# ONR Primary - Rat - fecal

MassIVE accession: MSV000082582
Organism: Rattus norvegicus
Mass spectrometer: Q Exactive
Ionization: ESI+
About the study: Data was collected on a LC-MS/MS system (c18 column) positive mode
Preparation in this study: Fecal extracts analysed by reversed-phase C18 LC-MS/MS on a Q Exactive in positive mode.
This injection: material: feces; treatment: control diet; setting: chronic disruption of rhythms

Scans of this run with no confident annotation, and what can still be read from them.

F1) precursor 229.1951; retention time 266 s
strong (>30%): 211.1120 229.1955 [C17H25+ precursor]
medium (5-30%): 81.0703 [C6H9+] 95.0857 [C7H11+] 105.0699 [C8H9+] 109.1013 [C8H13+] 119.0857 [C9H11+] 133.1012 [C10H13+ (C7H12 lost)] 147.1171 [C11H15+ (C6H10 lost)] 159.1170 [C12H15+ (C5H10 lost)] 173.1326 [C13H17+ (C4H8 lost)] 193.1018
weak (<5%): 58.0658 67.0547 [C5H7+] 93.0698 [C7H9+] 97.1014 [C7H13+] 107.0856 [C8H11+] 116.9037 121.1015 [C9H13+] 131.0856 [C10H11+ (C7H14 lost)] 135.1169 [C10H15+ (C7H10 lost)] 145.1014 [C11H13+ (C6H12 lost)] 148.0881 169.1038 183.1169 187.1487 [C14H19+ (C3H6 lost)] 200.0105 201.1654
Result: Ion formula C17H25+; adduct and structure open. Estimated probability 0.99.

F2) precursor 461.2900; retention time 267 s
strong (>30%): 461.2901 [C27H41O6+ precursor]
medium (5-30%): 75.0266 81.0701 [C6H9+] 95.0856 [C7H11+] 107.0851 [C8H11+] 113.0599 [C6H9O2+] 121.1016 [C9H13+] 123.1172 [C9H15+] 131.0853 [C10H11+] 133.1019 [C10H13+] 135.1171 [C10H15+] 159.1171 [C12H15+] 169.1019 [C13H13+] 185.1326 [C14H17+] 199.8686 253.1953 [C19H25+] 276.0655 276.0968 335.2339 411.6565 443.3199
Result: Tentative composition C27H41O6+. Estimated probability 0.74.
Chance of each structure for C27H40O6 [M+H]+: petrosaspongiolide m, CC(=O)OC1OC(C2=CC(=O)OC2O)CC2C1CCC1C2(C)CCC2C(C)(C)CCCC21C: 0.13; CC(=O)OC(CC1C2(CCC3C4(C)CCCC(C)(C)C4CCC13C)CO2)C1=CC(=O)OC1O: 0.12; CC(=O)OC1OC(=O)C=C1C1CC2C(O)(CCC3C4(C)CCCC(C)(C)C4CCC23C)CO1: 0.07; Luffolide, CC(=O)OC(CC1C(C=O)CCC2C1(C)CCC1C(C)(C)CCCC12C)C1=CC(=O)OC1O: 0.04; CC(=O)OC(CC=C1CCC2C(C)(CCC3C(C)(C)CCCC32C)OC1)C1=CC(=O)OC1O: 0.04; not listed: 0.60

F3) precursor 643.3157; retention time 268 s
strong (>30%): 126.0913 [C7H12NO+] 150.0916 [C9H12NO+] 180.1021 [C10H14NO2+] 210.0590 [C10H12NO2S+] 275.1752 [C16H23N2O2+] 335.1424 375.1380 [C19H23N2O4S+] 500.2217 [C26H34N3O5S+]
medium (5-30%): 55.0547 [C4H7+] 83.0859 [C6H11+] 164.0531 [C9H10NS+] 164.0707 [C9H10NO2+] 166.0686 [C9H12NS+] 168.0484 [C8H10NOS+] 182.0635 [C9H12NOS+] 208.0432 [C10H10NO2S+] 233.1645 [C14H21N2O+] 297.1074 315.1165 440.1983 606.9205
weak (<5%): 98.1114
Result: Ion C33H47N4O7S+, likely [M+H]+ of C33H46N4O7S; structure open. Estimated probability 0.76.
